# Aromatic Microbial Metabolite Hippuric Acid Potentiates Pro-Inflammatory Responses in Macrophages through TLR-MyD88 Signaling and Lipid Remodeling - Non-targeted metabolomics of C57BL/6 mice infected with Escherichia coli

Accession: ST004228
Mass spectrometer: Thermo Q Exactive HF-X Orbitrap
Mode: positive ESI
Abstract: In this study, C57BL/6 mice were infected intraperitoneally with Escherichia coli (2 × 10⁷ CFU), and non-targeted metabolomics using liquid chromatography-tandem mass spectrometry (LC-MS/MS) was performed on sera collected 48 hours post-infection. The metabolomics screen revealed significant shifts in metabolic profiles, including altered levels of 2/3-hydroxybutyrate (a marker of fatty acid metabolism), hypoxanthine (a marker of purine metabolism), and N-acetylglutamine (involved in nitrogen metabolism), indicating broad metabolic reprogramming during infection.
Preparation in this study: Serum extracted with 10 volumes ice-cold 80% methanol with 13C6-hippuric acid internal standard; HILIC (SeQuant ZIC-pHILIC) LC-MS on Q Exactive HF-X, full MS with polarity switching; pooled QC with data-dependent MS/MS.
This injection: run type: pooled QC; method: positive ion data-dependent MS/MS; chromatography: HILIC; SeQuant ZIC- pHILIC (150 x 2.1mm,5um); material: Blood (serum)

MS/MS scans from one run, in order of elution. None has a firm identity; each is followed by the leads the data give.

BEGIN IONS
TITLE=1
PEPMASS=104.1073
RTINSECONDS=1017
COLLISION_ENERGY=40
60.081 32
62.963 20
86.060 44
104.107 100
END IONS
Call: Tentative composition C5H14NO+. The spectrum may be mixed.

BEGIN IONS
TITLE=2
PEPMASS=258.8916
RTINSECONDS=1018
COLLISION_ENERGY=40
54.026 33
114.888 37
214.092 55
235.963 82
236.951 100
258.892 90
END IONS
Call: Likely inorganic or metal-containing ion. Estimated probability 0.65.

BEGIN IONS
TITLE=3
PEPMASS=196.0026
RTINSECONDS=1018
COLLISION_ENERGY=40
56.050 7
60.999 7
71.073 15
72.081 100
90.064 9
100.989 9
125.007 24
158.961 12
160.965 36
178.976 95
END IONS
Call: Likely inorganic or metal-containing ion. Estimated probability 0.80. The spectrum may be mixed.
